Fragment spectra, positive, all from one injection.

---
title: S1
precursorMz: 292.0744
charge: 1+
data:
  56.049: 27
  65.038: 71  # C5H5+
  67.042: 31
  83.084: 27
  93.033: 64  # C6H5O+ (loss of C7H9N3O2S)
  93.045: 32
  94.052: 291  # C5H6N2+•
  95.060: 345  # C5H7N2+ (piece *Nc1ccccn1)
  102.055: 30
  108.043: 333  # C6H6NO+ (loss of C7H8N2O2S)
  132.064: 45
  134.033: 23
  134.059: 1000  # C8H8NO+ (piece *c1ccc(NC(C)=O)cc1)
  134.105: 24
  136.077: 128
  136.975: 27
  137.079: 32
  138.024: 33
  147.030: 28
  150.054: 128  # C8H8NO2+ (loss of C5H6N2OS)
  156.013: 66
  157.005: 137
  160.061: 47
  177.102: 32
  184.085: 30
  185.073: 28
  188.052: 34
  198.021: 973  # C8H8NO3S+ (piece *S(=O)(=O)c1ccc(NC(C)=O)cc1)
  199.025: 92
  210.990: 32
  218.940: 22
  226.096: 726  # C13H12N3O+ (loss of H2O2S)
  274.067: 36
  292.074: 473  # precursor
Call: [M+H]+ of C13H13N3O3S, probably CC(=O)Nc1ccc(S(=O)(=O)Nc2ccccn2)cc1. Class: Benzene and substituted derivatives. RT = 4.8 min.
Possible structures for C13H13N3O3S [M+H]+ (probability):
  CC(=O)Nc1ccc(S(=O)(=O)Nc2ccccn2)cc1 0.82
  other 0.18

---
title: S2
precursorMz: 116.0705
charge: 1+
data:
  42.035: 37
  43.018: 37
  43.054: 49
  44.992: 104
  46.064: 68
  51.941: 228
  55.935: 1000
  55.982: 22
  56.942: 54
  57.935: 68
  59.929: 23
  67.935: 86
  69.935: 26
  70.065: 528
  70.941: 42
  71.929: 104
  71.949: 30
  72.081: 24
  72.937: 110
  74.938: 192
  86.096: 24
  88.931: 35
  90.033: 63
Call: The ion is C5H10NO2+. Some main peaks are unassigned, so the spectrum may be mixed. RT = 4.9 min

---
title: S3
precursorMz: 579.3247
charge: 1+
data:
  98.059: 121  # C5H8NO+
  105.042: 39
  126.054: 43  # C6H8NO2+
  155.067: 62
  179.973: 79
  223.953: 34
  278.123: 78
  293.164: 73  # C19H21N2O+
  296.132: 226
  297.148: 40  # C19H21O3+
  305.986: 65
  325.201: 59
  381.219: 91  # C12H29N8O6+ (loss of C14H14O)
  383.230: 56
  385.197: 66
  389.977: 62
  390.985: 48
  392.089: 35
  409.220: 113
  421.252: 41  # C15H33N8O6+ (loss of C11H10O)
  438.248: 150
  448.232: 126
  457.955: 49
  462.280: 64  # C22H36N7O4+ (loss of C4H7NO3)
  466.235: 305
  466.849: 34
  467.240: 65
  477.280: 49  # C23H37N6O5+ (loss of C3H6N2O2)
  480.272: 60  # C25H34N7O3+ (loss of CH9NO4)
  480.879: 36
  543.308: 33
  551.333: 292
  554.776: 93
  561.311: 259  # C26H41N8O6+ (loss of H2O)
  571.913: 35
  579.325: 1000  # precursor
Call: Tentative composition C26H43N8O7+. This ion alone may not settle the call. RT = 4.9 min

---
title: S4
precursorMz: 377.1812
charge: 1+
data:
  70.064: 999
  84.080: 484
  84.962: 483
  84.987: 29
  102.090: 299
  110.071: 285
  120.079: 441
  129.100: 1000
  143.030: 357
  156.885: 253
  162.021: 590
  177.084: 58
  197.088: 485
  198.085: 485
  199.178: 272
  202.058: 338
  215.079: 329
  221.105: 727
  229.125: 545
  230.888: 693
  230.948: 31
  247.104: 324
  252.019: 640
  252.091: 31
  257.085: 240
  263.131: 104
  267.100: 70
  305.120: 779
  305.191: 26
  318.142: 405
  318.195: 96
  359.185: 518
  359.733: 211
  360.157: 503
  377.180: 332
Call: By mass alone: 110.071 C5H8N3+, 70.064 C4H8N+. Formula: undetermined. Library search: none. RT = 5.0 min

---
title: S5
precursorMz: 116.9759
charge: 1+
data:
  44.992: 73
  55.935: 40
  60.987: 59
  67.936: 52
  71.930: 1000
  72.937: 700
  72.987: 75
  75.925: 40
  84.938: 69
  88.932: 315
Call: Reads as inorganic or metal-containing ion. RT = 5.0 min

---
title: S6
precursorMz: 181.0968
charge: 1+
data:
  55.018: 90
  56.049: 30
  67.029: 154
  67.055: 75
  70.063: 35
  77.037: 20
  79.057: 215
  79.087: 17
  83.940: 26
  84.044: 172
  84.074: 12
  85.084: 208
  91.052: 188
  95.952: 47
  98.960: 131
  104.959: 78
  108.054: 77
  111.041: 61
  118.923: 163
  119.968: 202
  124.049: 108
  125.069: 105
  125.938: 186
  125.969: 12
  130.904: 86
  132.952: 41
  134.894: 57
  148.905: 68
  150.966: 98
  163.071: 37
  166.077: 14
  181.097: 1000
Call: Tentative composition C9H13N2O2+. RT = 5.1 min

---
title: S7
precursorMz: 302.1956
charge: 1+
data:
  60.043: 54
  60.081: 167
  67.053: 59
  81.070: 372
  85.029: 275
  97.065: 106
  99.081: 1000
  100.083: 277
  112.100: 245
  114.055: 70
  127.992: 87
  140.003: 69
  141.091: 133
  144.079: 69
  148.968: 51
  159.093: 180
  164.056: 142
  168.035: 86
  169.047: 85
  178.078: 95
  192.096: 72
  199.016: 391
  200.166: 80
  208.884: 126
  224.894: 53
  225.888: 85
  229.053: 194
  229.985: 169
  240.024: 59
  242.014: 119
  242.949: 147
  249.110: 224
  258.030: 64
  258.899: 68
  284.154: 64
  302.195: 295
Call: C15H28NO5+; most likely C15H27NO5 as [M+H]+. No structure assigned. RT = 5.1 min

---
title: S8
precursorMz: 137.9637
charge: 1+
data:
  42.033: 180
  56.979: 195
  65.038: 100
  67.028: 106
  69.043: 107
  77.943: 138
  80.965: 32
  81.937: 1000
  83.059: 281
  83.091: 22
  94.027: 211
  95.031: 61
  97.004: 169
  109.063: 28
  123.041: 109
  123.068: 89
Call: Precursor loses C2H4O2 to 77.943. Formula: undetermined. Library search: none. RT = 5.1 min

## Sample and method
Species: Homo sapiens
Acquired on: 6545 Q-TOF LC/MS
Run details: method: reversed-phase LC; dose: 5 uL injection
Project: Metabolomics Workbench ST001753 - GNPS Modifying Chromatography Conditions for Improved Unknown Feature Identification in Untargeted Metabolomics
